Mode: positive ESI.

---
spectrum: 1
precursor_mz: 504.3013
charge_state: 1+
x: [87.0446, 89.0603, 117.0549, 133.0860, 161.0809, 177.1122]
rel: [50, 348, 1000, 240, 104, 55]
Likely COC(=O)COCCOCCOCCOCCOCCOCCOCCOCCOCCO (C21H42O12, [M+NH4]+). Class: Carboxylic acids and derivatives. Estimated probability 0.79. Elutes at 277 s.
Annotated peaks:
- 87.0446 = C4H7O2+
- 89.0603 = C4H9O2+
- 117.0549 = C5H9O3+
- 133.0860 = C6H13O3+
- 161.0809 = C7H13O4+
- 177.1122 = C8H17O4+
Chance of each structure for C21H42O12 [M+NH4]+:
- COC(=O)COCCOCCOCCOCCOCCOCCOCCOCCOCCO: 0.79
- none of these: 0.21

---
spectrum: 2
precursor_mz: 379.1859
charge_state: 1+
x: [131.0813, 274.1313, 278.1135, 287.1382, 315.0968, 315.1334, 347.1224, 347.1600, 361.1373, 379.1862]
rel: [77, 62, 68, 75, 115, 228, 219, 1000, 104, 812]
Ion C19H27N2O6+, likely [M+H]+ of C19H26N2O6; structure open. Elutes at 280 s.

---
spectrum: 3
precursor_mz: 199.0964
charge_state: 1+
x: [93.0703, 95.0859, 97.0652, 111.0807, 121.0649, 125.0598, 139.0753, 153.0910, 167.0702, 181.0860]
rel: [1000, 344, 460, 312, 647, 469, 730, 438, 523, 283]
Ion C10H15O4+, likely [M+H]+ of C10H14O4; structure open. Estimated probability 0.85. Elutes at 281 s.
Annotated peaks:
- 93.0703 = C7H9+ (C3H6O4 lost)
- 95.0859 = C7H11+ (C3H4O4 lost)
- 97.0652 = C6H9O+ (C4H6O3 lost)
- 111.0807 = C7H11O+ (C3H4O3 lost)
- 121.0649 = C8H9O+ (C2H6O3 lost)
- 125.0598 = C7H9O2+ (C3H6O2 lost)
- 139.0753 = C8H11O2+ (C2H4O2 lost)
- 153.0910 = C9H13O2+ (CH2O2 lost)
- 167.0702 = C9H11O3+ (CH4O lost)
- 181.0860 = C10H13O3+ (H2O lost)

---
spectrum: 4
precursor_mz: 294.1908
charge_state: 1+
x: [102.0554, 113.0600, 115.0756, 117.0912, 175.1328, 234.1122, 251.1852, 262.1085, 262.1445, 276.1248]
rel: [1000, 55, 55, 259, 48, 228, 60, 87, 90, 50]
Ion formula probably C13H28NO6+. This ion alone may not settle the call. Estimated probability 0.78. Elutes at 281 s.
Annotated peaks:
- 102.0554 = C4H8NO2+ (C9H20O4 lost)
- 113.0600 = C6H9O2+ (C7H19NO4 lost)
- 115.0756 = C6H11O2+ (C7H17NO4 lost)
- 117.0912 = C6H13O2+ (C7H15NO4 lost)
- 175.1328 = C9H19O3+ (C4H9NO3 lost)
- 251.1852 = C12H27O5+ (HNCO lost)

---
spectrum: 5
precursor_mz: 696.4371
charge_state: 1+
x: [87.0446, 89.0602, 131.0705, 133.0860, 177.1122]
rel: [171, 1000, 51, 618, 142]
Likely HO-PEG15-OH, OCCOCCOCCOCCOCCOCCOCCOCCOCCOCCOCCOCCOCCOCCOCCO (C30H62O16, [M+NH4]+). Class: Organooxygen compounds. Estimated probability 0.89. Elutes at 282 s.
Annotated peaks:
- 87.0446 = C4H7O2+
- 89.0602 = C4H9O2+
- 131.0705 = C6H11O3+
- 133.0860 = C6H13O3+
- 177.1122 = C8H17O4+
Chance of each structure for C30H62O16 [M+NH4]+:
- HO-PEG15-OH, OCCOCCOCCOCCOCCOCCOCCOCCOCCOCCOCCOCCOCCOCCOCCO: 0.89
- none of these: 0.11

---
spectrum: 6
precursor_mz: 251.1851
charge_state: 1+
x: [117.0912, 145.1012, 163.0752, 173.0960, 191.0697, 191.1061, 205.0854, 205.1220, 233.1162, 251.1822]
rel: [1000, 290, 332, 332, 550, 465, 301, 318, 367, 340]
Ion C12H27O5+, likely [M+H]+ of C12H26O5; structure open. Some main peaks are unassigned, so the spectrum may be mixed. Elutes at 282 s.

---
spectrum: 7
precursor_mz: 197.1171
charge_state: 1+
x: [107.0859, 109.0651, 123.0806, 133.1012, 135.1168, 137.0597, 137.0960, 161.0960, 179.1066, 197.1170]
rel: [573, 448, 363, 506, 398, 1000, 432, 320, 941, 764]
[M+H]+ of C11H16O3; best candidate, uncertain: Loliolide, CC1(C)CC(O)CC2(C)OC(=O)C=C12. Estimated probability 0.61. Elutes at 282 s.
Annotated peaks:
- 107.0859 = C8H11+ (C3H6O3 lost)
- 109.0651 = C7H9O+ (C4H8O2 lost)
- 123.0806 = C8H11O+ (C3H6O2 lost)
- 133.1012 = C10H13+ (CH2O2 + H2O lost)
- 135.1168 = C10H15+ (CH2O3 lost)
- 137.0597 = C8H9O2+ (C3H8O lost)
- 137.0960 = C9H13O+ (C2H4O2 lost)
- 161.0960 = C11H13O+ (2 H2O lost)
- 179.1066 = C11H15O2+ (H2O lost)
- 197.1170 = C11H17O3+ (precursor)
Chance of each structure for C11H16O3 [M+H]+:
- Loliolide, CC1(C)CC(O)CC2(C)OC(=O)C=C12: 0.61
- none of these: 0.39

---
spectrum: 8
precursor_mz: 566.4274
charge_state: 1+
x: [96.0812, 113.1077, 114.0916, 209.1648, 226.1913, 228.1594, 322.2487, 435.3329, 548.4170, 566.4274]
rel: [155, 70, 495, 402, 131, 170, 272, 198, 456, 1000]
[M+H]+ of C30H55N5O5; best candidate, uncertain: O=C1CCCCCNC(=O)CCCCCNC(=O)CCCCCNC(=O)CCCCCNC(=O)CCCCCN1. Estimated probability 0.58. Elutes at 286 s.
Annotated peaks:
- 96.0812 = C6H10N+
- 113.1077 = C6H13N2+
- 114.0916 = C6H12NO+
- 209.1648 = C12H21N2O+
- 226.1913 = C12H24N3O+
- 228.1594 = C12H22NO3+
- 566.4274 = C30H56N5O5+ (precursor)
Chance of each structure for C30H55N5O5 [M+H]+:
- O=C1CCCCCNC(=O)CCCCCNC(=O)CCCCCNC(=O)CCCCCNC(=O)CCCCCN1: 0.58
- none of these: 0.42

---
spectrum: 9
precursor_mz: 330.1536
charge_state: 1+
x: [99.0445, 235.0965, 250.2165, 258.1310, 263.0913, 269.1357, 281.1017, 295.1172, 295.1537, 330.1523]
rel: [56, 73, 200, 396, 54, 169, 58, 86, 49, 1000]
Neutral losses: H2O + NH3 to 295.1172. Low-mass fragments fit 99.0445 C5H7O2+. Elutes at 288 s.

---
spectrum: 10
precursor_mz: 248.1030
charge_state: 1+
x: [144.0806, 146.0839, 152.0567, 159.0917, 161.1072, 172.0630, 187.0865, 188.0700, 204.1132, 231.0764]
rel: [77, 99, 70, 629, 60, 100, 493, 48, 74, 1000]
Ion C12H14N3O3+, likely [M+H]+ of C12H13N3O3; structure open. Estimated probability 0.85. Elutes at 289 s.
Annotated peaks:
- 144.0806 = C10H10N+ (C2H4N2O3 lost)
- 159.0917 = C10H11N2+ (C2H3NO3 lost)
- 161.1072 = C10H13N2+ (C2HNO3 lost)
- 187.0865 = C11H11N2O+ (CH3NO2 lost)
- 204.1132 = C11H14N3O+ (CO2 lost)
- 231.0764 = C12H11N2O3+ (NH3 lost)

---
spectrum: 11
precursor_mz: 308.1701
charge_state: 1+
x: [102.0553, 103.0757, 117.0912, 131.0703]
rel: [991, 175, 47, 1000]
Ion formula probably C13H26NO7+. Estimated probability 0.56. Elutes at 290 s.
Annotated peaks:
- 102.0553 = C4H8NO2+
- 103.0757 = C5H11O2+
- 117.0912 = C6H13O2+ (C7H13NO5 lost)
- 131.0703 = C6H11O3+ (C7H15NO4 lost)

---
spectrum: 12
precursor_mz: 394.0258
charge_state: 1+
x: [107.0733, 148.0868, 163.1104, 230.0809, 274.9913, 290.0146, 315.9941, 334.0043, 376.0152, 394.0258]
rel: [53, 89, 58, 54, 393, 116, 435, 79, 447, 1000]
Candidate ion formulas, none certain: C12H12NO14+ (score 0.67, explains 67%). Under C12H12NO14+: assigned ions: 376.0152 C12H10NO13+, 334.0043 C10H8NO12+, 315.9941 C10H6NO11+, 290.0146 C9H8NO10+. Elutes at 290 s.

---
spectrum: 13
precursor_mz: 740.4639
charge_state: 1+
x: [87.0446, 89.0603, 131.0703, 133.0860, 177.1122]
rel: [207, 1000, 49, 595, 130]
Likely HO-PEG16-OH, OCCOCCOCCOCCOCCOCCOCCOCCOCCOCCOCCOCCOCCOCCOCCOCCO (C32H66O17, [M+NH4]+). Class: Organooxygen compounds. Estimated probability 0.84. Elutes at 290 s.
Annotated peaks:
- 87.0446 = C4H7O2+
- 89.0603 = C4H9O2+
- 131.0703 = C6H11O3+
- 133.0860 = C6H13O3+
- 177.1122 = C8H17O4+
Chance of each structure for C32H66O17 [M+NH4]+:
- HO-PEG16-OH, OCCOCCOCCOCCOCCOCCOCCOCCOCCOCCOCCOCCOCCOCCOCCOCCO: 0.84
- none of these: 0.16

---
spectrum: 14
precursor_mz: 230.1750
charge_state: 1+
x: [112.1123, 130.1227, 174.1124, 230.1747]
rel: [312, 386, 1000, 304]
Likely Icaridin, CCC(C)OC(=O)N1CCCCC1CCO (C12H23NO3, [M+H]+). Class: Piperidines. Estimated probability 0.81. Elutes at 291 s.
Annotated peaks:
- 112.1123 = C7H14N+ (C5H10O3 lost)
- 130.1227 = C7H16NO+ (C5H8O2 lost)
- 174.1124 = C8H16NO3+ (C4H8 lost)
- 230.1747 = C12H24NO3+ (precursor)
Chance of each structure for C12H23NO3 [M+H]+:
- Icaridin, CCC(C)OC(=O)N1CCCCC1CCO: 0.81
- none of these: 0.19

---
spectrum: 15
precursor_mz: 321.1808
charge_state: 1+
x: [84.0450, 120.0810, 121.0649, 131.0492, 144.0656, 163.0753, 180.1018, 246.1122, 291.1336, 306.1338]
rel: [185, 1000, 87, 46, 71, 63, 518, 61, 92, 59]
Ion formula probably C17H25N2O4+. Class: Carboxylic acids and derivatives. Estimated probability 0.58. Elutes at 291 s.
Annotated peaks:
- 84.0450 = C4H6NO+
- 120.0810 = C8H10N+
- 121.0649 = C8H9O+
- 131.0492 = C9H7O+ (C8H18N2O3 lost)
- 144.0656 = C6H10NO3+ (C11H15NO lost)
- 163.0753 = C10H11O2+ (C7H14N2O2 lost)
- 180.1018 = C10H14NO2+ (C7H11NO2 lost)

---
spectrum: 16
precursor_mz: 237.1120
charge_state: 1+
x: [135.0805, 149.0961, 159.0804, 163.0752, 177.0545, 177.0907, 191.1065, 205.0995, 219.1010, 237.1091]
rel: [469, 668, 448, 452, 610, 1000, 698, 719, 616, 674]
Neutral losses: CH2O2 to 191.1065, C2H4O2 to 177.0907. Low-mass fragments fit 149.0961 C10H13O+, 135.0805 C9H11O+. Elutes at 293 s.

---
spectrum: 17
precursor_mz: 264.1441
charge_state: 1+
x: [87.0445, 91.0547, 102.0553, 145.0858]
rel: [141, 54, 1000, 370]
Low-mass fragments fit 102.0553 C4H8NO2+, 91.0547 C7H7+, 87.0445 C4H7O2+. Elutes at 293 s.

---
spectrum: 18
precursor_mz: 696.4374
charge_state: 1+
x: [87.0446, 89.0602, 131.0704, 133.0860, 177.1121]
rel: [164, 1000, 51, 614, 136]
Likely HO-PEG15-OH, OCCOCCOCCOCCOCCOCCOCCOCCOCCOCCOCCOCCOCCOCCOCCO (C30H62O16, [M+NH4]+). Class: Organooxygen compounds. Estimated probability 0.89. Elutes at 293 s.
Annotated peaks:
- 87.0446 = C4H7O2+
- 89.0602 = C4H9O2+
- 131.0704 = C6H11O3+
- 133.0860 = C6H13O3+
- 177.1121 = C8H17O4+
Chance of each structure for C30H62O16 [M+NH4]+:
- HO-PEG15-OH, OCCOCCOCCOCCOCCOCCOCCOCCOCCOCCOCCOCCOCCOCCOCCO: 0.89
- none of these: 0.11

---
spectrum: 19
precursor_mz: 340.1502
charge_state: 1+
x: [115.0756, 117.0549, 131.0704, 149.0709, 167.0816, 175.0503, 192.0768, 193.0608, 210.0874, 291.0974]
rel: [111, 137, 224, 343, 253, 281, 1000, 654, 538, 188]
Candidate ion formulas, none certain: C15H22N3O6+ (score 0.51, explains 78%). The first would be C15H21N3O6 as [M+H]+. Under C15H22N3O6+: main product ions: 210.0874 C9H12N3O3+, 193.0608 C9H9N2O3+, 192.0768 C9H10N3O2+, 175.0503 C9H7N2O2+, 167.0816 C8H11N2O2+, 149.0709 C8H9N2O+, 131.0704 C6H11O3+, 117.0549 C5H9O3+, 115.0756 C6H11O2+. Elutes at 295 s.

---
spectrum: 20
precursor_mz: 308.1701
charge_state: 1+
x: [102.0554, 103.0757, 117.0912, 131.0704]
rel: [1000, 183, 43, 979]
Ion formula probably C13H26NO7+. Estimated probability 0.56. Elutes at 296 s.
Annotated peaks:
- 102.0554 = C4H8NO2+
- 103.0757 = C5H11O2+
- 117.0912 = C6H13O2+ (C7H13NO5 lost)
- 131.0704 = C6H11O3+ (C7H15NO4 lost)

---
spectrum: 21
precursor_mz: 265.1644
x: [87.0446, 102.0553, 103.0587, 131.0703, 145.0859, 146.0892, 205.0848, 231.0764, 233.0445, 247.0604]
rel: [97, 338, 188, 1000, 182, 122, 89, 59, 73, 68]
Ion C12H25O6+, likely [M+H]+ of C12H24O6; structure open. A better scan would help confirm this. Estimated probability 0.87. Elutes at 296 s.
Annotated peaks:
- 87.0446 = C4H7O2+ (C8H18O4 lost)
- 131.0703 = C6H11O3+ (C6H14O3 lost)
- 145.0859 = C7H13O3+ (C5H12O3 lost)
Chance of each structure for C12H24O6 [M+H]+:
- 2-[2-(2-hydroxypropoxy)propoxy]propyl 2-hydroxypropanoate, CC(O)COC(C)COC(C)COC(=O)C(C)O: 0.08
- CC(O)COC(C)COC(C)COC(C)C(=O)O (in silico): 0.04
- none of these: 0.88

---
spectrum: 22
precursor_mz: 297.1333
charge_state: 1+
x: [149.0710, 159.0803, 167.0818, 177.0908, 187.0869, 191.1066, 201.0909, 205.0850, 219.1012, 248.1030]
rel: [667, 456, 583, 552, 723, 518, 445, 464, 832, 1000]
Ion formula probably C15H21O6+. Estimated probability 0.81. Elutes at 296 s.
Annotated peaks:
- 159.0803 = C11H11O+ (C4H10O5 lost)
- 177.0908 = C11H13O2+ (C4H8O4 lost)
- 191.1066 = C12H15O2+ (C3H6O4 lost)
- 201.0909 = C13H13O2+ (C2H8O4 lost)

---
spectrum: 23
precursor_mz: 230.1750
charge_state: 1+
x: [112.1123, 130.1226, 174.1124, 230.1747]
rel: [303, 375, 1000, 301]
Likely Icaridin, CCC(C)OC(=O)N1CCCCC1CCO (C12H23NO3, [M+H]+). Class: Piperidines. Estimated probability 0.81. Elutes at 297 s.
Annotated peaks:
- 112.1123 = C7H14N+ (C5H10O3 lost)
- 130.1226 = C7H16NO+ (C5H8O2 lost)
- 174.1124 = C8H16NO3+ (C4H8 lost)
- 230.1747 = C12H24NO3+ (precursor)
Chance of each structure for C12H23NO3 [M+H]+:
- Icaridin, CCC(C)OC(=O)N1CCCCC1CCO: 0.81
- none of these: 0.19

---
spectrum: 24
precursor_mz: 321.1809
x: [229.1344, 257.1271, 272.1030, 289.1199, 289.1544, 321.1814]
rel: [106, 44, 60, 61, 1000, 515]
Ion formula probably C17H25N2O4+. Elutes at 298 s.

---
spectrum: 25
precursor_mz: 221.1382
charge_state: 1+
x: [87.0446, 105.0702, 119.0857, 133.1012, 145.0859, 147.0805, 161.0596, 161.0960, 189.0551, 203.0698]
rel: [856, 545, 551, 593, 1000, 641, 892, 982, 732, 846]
Ion C10H21O5+, likely [M+H]+ of C10H20O5; structure open. Elutes at 298 s.

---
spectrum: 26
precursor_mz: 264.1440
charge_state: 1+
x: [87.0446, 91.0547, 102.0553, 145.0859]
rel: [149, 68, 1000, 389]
Low-mass fragments fit 102.0553 C4H8NO2+, 91.0547 C7H7+, 87.0446 C4H7O2+. Elutes at 299 s.

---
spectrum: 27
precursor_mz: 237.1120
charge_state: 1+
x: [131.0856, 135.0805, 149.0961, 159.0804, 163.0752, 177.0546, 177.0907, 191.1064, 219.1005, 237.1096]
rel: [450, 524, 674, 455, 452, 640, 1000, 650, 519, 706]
Neutral losses: CH2O2 to 191.1064, C2H4O2 to 177.0907. Low-mass fragments fit 149.0961 C10H13O+, 135.0805 C9H11O+, 131.0856 C10H11+. Elutes at 300 s.

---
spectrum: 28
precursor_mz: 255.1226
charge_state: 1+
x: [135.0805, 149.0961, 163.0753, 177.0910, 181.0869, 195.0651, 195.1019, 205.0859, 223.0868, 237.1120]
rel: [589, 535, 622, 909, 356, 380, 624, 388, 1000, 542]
Ion C13H19O5+, likely [M+H]+ of C13H18O5; structure open. Estimated probability 0.86. Elutes at 300 s.
Annotated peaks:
- 135.0805 = C9H11O+ (C4H8O4 lost)
- 149.0961 = C10H13O+ (C3H6O4 lost)
- 163.0753 = C10H11O2+ (C3H8O3 lost)
- 177.0910 = C11H13O2+ (C2H6O3 lost)
- 181.0869 = C10H13O3+ (C3H6O2 lost)
- 195.0651 = C10H11O4+ (C3H8O lost)
- 195.1019 = C11H15O3+ (C2H4O2 lost)
- 205.0859 = C12H13O3+ (CH6O2 lost)
- 237.1120 = C13H17O4+ (H2O lost)

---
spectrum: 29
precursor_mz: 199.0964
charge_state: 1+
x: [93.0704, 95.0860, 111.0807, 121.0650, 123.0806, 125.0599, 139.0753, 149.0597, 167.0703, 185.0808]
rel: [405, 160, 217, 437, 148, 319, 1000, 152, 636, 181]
Ion C10H15O4+, likely [M+H]+ of C10H14O4; structure open. Estimated probability 0.89. Elutes at 301 s.
Annotated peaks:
- 93.0704 = C7H9+ (C3H6O4 lost)
- 95.0860 = C7H11+ (C3H4O4 lost)
- 111.0807 = C7H11O+ (C3H4O3 lost)
- 121.0650 = C8H9O+ (C2H6O3 lost)
- 123.0806 = C8H11O+ (C2H4O3 lost)
- 125.0599 = C7H9O2+ (C3H6O2 lost)
- 139.0753 = C8H11O2+ (C2H4O2 lost)
- 149.0597 = C9H9O2+ (CH6O2 lost)
- 167.0703 = C9H11O3+ (CH4O lost)
- 185.0808 = C9H13O4+ (CH2 lost)

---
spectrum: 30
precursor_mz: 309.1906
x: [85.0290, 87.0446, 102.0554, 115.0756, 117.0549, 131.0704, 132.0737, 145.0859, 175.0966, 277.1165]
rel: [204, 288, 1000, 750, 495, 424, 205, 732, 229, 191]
Ion formula probably C14H29O7+. This ion alone may not settle the call. Estimated probability 0.56. Elutes at 301 s.
Annotated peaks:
- 85.0290 = C4H5O2+
- 87.0446 = C4H7O2+
- 115.0756 = C6H11O2+ (C8H18O5 lost)
- 117.0549 = C5H9O3+ (C9H20O4 lost)
- 131.0704 = C6H11O3+ (C8H18O4 lost)
- 145.0859 = C7H13O3+ (C7H16O4 lost)
- 175.0966 = C8H15O4+ (C6H14O3 lost)

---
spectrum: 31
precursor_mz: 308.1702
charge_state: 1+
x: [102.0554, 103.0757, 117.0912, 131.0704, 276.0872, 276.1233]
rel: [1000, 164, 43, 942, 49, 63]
Ion formula probably C13H26NO7+. Estimated probability 0.56. Elutes at 302 s.
Annotated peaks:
- 102.0554 = C4H8NO2+
- 103.0757 = C5H11O2+
- 117.0912 = C6H13O2+ (C7H13NO5 lost)
- 131.0704 = C6H11O3+ (C7H15NO4 lost)

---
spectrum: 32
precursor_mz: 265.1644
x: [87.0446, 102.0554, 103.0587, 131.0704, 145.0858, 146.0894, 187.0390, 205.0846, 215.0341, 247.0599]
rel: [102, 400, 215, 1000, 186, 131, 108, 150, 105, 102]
Ion C12H25O6+, likely [M+H]+ of C12H24O6; structure open. A better scan would help confirm this. Estimated probability 0.87. Elutes at 302 s.
Annotated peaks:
- 87.0446 = C4H7O2+ (C8H18O4 lost)
- 131.0704 = C6H11O3+ (C6H14O3 lost)
- 145.0858 = C7H13O3+ (C5H12O3 lost)
Chance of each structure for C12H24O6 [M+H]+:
- 2-[2-(2-hydroxypropoxy)propoxy]propyl 2-hydroxypropanoate, CC(O)COC(C)COC(C)COC(=O)C(C)O: 0.08
- CC(O)COC(C)COC(C)COC(C)C(=O)O (in silico): 0.04
- none of these: 0.88

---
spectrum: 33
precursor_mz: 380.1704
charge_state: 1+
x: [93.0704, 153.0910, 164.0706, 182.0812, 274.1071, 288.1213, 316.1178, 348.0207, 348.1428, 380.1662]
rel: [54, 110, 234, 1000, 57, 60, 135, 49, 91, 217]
Ion C19H26NO7+, likely [M+H]+ of C19H25NO7; structure open. Estimated probability 0.71. Elutes at 302 s.
Annotated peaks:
- 93.0704 = C7H9+
- 153.0910 = C9H13O2+
- 164.0706 = C9H10NO2+
- 182.0812 = C9H12NO3+ (C10H14O4 lost)

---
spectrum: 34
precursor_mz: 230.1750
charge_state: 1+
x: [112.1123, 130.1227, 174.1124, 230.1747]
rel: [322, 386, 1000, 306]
Likely Icaridin, CCC(C)OC(=O)N1CCCCC1CCO (C12H23NO3, [M+H]+). Class: Piperidines. Estimated probability 0.81. Elutes at 303 s.
Annotated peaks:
- 112.1123 = C7H14N+ (C5H10O3 lost)
- 130.1227 = C7H16NO+ (C5H8O2 lost)
- 174.1124 = C8H16NO3+ (C4H8 lost)
- 230.1747 = C12H24NO3+ (precursor)
Chance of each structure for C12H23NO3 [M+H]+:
- Icaridin, CCC(C)OC(=O)N1CCCCC1CCO: 0.81
- none of these: 0.19

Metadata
Source given for the study: environmental samples
Instrument: Q Exactive
Preparation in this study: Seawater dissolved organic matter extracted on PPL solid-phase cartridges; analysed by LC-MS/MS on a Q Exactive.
Sample metadata: material: seawater dissolved organic matter (PPL extract); setting: coastal survey (MBHUI); extract: PPL solid phase extraction
Title: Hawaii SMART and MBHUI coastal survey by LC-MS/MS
Tags: DOM, Hawaii, Non-targeted LC-MS/MS
